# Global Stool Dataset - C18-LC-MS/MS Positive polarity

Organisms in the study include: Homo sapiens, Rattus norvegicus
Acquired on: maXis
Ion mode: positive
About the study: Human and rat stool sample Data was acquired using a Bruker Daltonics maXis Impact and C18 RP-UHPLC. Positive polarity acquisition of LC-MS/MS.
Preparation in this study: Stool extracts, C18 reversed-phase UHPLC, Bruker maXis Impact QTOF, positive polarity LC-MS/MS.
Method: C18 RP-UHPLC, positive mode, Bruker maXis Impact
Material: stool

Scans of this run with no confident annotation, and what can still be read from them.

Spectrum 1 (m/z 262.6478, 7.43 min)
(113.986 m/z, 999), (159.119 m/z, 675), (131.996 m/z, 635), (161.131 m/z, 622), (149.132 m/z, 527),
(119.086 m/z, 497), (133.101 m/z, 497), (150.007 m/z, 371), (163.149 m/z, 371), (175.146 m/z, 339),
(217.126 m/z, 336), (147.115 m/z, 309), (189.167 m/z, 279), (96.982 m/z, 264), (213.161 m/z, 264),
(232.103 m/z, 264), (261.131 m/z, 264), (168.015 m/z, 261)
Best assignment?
Not annotated.

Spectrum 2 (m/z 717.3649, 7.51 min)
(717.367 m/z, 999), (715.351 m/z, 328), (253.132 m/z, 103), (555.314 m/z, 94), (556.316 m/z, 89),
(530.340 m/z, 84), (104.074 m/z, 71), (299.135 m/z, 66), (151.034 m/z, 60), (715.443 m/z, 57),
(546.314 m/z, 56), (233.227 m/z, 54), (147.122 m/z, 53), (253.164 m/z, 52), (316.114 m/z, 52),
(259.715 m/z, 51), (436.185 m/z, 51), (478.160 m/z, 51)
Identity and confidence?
Precursor loses C6H10O5 to 555.314.

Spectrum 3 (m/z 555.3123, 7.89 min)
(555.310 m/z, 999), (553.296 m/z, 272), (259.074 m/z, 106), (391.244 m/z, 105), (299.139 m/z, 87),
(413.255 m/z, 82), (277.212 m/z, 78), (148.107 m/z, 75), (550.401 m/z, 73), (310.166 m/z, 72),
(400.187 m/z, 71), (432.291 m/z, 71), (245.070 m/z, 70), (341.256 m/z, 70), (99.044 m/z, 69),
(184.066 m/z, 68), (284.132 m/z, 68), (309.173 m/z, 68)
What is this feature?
Small ions: 148.107 C5H14N3O2+.

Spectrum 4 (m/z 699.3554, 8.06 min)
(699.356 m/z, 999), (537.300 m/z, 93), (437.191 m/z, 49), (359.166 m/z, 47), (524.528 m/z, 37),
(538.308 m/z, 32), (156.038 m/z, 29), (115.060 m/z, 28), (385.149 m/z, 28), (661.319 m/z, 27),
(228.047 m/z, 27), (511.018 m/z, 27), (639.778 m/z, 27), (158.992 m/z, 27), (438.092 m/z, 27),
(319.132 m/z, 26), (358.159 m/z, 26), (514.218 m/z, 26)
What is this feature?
Precursor loses C6H10O5 to 537.300.

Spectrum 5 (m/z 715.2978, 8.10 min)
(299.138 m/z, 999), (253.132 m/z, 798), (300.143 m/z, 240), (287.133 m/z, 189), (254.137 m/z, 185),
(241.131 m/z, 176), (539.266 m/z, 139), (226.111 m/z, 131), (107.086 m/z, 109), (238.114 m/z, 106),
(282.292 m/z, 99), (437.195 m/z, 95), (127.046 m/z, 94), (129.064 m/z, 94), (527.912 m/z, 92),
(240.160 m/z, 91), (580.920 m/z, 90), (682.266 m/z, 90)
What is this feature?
Precursor loses C6H8O6 to 539.266. Small ions: 107.086 C8H11+.

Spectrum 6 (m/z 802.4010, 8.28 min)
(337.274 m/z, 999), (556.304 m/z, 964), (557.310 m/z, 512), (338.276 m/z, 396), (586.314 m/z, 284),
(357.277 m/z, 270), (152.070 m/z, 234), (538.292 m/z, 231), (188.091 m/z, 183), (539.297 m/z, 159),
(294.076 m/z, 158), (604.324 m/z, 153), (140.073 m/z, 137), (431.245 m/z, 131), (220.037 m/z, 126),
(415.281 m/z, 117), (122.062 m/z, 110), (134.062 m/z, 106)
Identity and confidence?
Unknown.

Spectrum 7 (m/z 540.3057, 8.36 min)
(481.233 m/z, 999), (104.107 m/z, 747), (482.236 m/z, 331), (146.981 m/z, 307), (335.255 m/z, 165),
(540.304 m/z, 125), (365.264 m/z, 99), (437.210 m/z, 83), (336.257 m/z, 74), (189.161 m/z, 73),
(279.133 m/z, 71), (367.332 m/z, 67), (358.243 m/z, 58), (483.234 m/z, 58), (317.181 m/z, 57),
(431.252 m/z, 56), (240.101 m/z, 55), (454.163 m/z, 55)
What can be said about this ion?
Likely formula C26H48NO7P ([M+Na]+, ion C26H48NNaO7P+). (p = 0.75).
Annotated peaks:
  m/z 540.304 C26H48NNaO7P+ (precursor)
  m/z 481.233 C23H39NaO7P+ (C3H9N lost)
  m/z 365.264 C20H38NaO4+ (C6H10NO3P lost)
  m/z 279.133 C10H25NaO5P+
  m/z 240.101 C15H14NO2+
  m/z 146.981 C2H5NaO4P+
  m/z 104.107 C5H14NO+

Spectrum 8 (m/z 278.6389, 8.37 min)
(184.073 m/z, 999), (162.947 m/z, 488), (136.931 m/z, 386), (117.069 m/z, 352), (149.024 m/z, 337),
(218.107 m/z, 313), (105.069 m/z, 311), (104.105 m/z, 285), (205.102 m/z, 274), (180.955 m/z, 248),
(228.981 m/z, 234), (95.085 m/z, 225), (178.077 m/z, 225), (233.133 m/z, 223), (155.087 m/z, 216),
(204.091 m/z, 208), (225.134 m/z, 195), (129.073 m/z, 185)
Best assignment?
Unassigned.

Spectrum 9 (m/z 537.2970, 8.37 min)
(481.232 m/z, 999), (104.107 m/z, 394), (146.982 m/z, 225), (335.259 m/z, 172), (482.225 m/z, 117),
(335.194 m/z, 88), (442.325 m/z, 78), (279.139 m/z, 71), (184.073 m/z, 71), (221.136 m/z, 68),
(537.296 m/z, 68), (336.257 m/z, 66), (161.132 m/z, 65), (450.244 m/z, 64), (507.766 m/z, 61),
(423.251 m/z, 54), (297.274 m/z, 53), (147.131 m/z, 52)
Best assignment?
Precursor loses C4H8 to 481.232. Small ions: 104.107 C5H14NO+.

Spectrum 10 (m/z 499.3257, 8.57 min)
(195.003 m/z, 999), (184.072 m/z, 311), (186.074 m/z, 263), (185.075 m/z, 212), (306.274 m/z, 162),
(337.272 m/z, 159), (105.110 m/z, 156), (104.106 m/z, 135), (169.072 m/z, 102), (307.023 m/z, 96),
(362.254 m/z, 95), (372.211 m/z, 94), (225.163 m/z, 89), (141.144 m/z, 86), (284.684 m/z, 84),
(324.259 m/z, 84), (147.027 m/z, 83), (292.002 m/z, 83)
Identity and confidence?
Precursor loses C6H10O5 to 337.272. Small ions: 104.106 C5H14NO+.

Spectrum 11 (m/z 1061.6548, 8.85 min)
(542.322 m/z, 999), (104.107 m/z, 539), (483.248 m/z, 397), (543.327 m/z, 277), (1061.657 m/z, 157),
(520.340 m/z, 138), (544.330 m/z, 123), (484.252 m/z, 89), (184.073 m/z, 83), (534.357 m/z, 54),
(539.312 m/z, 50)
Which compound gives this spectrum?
Tentative composition C52H100N2NaO14P2+. Much of the strong signal is not assigned to this ion.

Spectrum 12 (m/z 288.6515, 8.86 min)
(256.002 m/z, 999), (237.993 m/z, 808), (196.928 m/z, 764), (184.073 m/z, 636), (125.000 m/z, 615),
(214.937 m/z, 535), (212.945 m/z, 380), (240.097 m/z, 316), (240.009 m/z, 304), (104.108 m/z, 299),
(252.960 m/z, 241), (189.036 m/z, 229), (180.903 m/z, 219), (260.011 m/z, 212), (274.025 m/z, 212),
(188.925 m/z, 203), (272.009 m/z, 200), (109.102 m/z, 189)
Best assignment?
No confident match or formula.

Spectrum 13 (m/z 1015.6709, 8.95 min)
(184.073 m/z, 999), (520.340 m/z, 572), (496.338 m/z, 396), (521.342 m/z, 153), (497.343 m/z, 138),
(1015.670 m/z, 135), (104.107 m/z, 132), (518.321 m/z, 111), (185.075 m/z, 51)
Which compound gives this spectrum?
A weak lead: LPC 17:1, C25H50NO7P, [2M+H]+. Another ion of the same compound would help confirm this. (p = 0.63).
Annotated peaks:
  m/z 1015.670 C50H101N2O14P2+ (precursor)
  m/z 518.321 C26H49NO7P+
  m/z 184.073 C5H15NO4P+
  m/z 104.107 C5H14NO+

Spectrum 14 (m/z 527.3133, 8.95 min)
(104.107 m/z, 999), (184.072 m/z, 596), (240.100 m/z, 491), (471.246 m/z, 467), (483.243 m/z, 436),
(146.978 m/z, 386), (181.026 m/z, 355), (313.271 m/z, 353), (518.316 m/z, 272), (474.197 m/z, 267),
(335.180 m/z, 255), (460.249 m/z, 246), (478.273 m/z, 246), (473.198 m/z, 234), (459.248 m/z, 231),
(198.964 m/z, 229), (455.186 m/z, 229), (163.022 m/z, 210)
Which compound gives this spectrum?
Precursor loses C5H8 to 459.248. Small ions: 104.107 C5H14NO+.

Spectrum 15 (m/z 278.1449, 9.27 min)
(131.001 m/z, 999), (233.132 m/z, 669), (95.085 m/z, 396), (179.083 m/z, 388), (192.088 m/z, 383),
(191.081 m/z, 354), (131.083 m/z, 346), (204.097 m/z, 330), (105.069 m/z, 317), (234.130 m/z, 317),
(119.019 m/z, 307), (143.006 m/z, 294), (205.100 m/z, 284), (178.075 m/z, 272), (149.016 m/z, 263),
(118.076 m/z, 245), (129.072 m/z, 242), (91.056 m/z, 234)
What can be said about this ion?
Small ions: 95.085 C7H11+.

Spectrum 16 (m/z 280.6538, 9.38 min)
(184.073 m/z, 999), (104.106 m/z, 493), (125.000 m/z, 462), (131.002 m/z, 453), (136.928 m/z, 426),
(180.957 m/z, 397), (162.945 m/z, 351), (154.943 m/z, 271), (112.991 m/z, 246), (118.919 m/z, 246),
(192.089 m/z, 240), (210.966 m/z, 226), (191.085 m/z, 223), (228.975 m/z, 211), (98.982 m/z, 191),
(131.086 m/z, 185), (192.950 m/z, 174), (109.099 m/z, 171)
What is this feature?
Likely inorganic or metal-containing ion. This scan alone may not settle the call. (p = 0.78)

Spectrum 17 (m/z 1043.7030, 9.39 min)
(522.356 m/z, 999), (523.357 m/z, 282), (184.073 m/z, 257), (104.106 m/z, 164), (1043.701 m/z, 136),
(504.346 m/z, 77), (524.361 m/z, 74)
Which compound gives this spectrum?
Composition C52H105N2O14P2+; not identified further. Much of the strong signal is not assigned to this ion.

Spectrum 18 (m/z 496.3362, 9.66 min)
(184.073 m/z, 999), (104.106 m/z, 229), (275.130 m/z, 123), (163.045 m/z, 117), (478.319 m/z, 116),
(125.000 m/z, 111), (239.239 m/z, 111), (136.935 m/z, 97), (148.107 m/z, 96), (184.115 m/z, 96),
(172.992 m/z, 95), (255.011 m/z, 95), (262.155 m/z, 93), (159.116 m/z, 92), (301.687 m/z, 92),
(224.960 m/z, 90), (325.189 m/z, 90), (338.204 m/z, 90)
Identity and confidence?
Tentative composition C24H51NO7P+. (p = 0.57).
Annotated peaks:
  m/z 262.155 C12H25NO3P+
  m/z 184.073 C5H15NO4P+
  m/z 159.116 C12H15+
  m/z 125.000 C2H6O4P+
  m/z 104.106 C5H14NO+

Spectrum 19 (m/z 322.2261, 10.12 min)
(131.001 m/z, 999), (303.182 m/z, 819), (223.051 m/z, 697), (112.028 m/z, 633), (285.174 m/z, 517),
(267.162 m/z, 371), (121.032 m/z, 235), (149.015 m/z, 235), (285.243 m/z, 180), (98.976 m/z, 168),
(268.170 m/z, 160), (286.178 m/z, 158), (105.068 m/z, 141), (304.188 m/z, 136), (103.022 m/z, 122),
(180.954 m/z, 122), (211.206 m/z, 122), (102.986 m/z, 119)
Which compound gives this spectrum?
No confident match or formula.
